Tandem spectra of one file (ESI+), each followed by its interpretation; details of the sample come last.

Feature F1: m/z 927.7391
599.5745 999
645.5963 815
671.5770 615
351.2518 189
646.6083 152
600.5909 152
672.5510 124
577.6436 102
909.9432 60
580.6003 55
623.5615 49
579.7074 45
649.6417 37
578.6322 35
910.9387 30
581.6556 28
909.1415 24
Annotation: Ion formula probably C59H100NaO6+. Eluted at 4218 s.
Fragment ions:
- 671.5770 C47H75O2+
- 623.5615 C39H75O5+

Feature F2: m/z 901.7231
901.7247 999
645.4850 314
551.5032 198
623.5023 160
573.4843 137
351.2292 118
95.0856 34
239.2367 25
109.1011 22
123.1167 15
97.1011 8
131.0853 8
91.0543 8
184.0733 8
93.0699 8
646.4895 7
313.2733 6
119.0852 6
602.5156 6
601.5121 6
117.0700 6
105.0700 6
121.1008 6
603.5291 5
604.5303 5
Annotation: Ion formula probably C57H98NaO6+. Eluted at 4216 s.
Fragment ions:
- 901.7247 C57H98NaO6+ precursor
- 645.4850 C41H66NaO4+
- 573.4843 C35H66NaO4+
- 551.5032 C35H67O4+
- 351.2292 C22H32NaO2+
- 239.2367 C16H31O+
- 123.1167 C9H15+
- 109.1011 C8H13+
- 95.0856 C7H11+

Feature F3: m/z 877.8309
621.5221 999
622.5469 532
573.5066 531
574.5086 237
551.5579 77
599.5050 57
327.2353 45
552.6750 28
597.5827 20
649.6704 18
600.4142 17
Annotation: Ion formula probably C55H109N2O5+. Another ion of the same compound would help confirm this. Eluted at 4235 s.

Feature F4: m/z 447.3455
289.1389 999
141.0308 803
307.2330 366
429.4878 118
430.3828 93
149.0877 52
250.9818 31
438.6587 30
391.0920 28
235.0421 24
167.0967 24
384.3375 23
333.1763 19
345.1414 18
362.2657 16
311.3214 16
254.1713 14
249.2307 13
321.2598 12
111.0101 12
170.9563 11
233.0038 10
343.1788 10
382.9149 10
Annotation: Ion formula probably C28H47O4+. A better scan would help confirm this. Some main peaks are unassigned, so the spectrum may be mixed. Eluted at 4207 s.

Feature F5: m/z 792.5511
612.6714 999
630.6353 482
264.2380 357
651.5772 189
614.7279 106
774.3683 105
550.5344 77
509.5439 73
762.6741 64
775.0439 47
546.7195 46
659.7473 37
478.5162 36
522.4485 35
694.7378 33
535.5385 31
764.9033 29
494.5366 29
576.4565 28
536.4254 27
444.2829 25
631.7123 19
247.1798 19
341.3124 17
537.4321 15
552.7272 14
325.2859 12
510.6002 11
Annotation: Ion formula probably C45H79NO8P+. Eluted at 4203 s.

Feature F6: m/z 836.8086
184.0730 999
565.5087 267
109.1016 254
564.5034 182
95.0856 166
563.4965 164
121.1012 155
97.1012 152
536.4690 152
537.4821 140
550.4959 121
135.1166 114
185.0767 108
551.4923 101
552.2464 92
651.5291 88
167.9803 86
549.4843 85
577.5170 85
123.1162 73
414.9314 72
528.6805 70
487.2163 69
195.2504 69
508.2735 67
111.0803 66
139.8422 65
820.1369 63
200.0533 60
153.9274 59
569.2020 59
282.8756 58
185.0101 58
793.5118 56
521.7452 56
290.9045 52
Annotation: By mass alone: 135.1166 C10H15+, 123.1162 C9H15+, 121.1012 C9H13+, 111.0803 C7H11O+, 109.1016 C8H13+, 97.1012 C7H13+, 95.0856 C7H11+. No formula scored well. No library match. Eluted at 4231 s.

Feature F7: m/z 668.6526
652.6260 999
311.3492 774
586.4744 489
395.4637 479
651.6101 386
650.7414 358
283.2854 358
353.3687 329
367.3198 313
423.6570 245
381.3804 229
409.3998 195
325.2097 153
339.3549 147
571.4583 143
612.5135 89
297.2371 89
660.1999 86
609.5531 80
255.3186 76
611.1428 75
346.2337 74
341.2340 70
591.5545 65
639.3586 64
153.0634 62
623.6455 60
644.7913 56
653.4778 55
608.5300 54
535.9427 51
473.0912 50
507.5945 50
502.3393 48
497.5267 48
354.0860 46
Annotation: Ion formula probably C42H86NO4+. Eluted at 4211 s.

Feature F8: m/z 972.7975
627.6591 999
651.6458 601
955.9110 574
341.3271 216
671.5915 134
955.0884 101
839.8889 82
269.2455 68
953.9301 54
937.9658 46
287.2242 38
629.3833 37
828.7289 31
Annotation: Ion formula probably C63H106NO6+. Eluted at 4230 s.

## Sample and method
Source: Mus musculus
Acquired on: LTQ Orbitrap Velos
Preparation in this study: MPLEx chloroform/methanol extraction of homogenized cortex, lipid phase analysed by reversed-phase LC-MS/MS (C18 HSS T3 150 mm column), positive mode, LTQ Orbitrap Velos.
Strain: C57BL/6J
Time: 1 days
Extract: MPLEx chloroform/methanol, lipid phase
Treatment: wild-type West Nile virus
Method: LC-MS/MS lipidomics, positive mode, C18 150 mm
Material: brain cortex
Title: Mouse cortex lipidome response to West Nile Virus
Tags: omics, lipidomics, WNV
Accession: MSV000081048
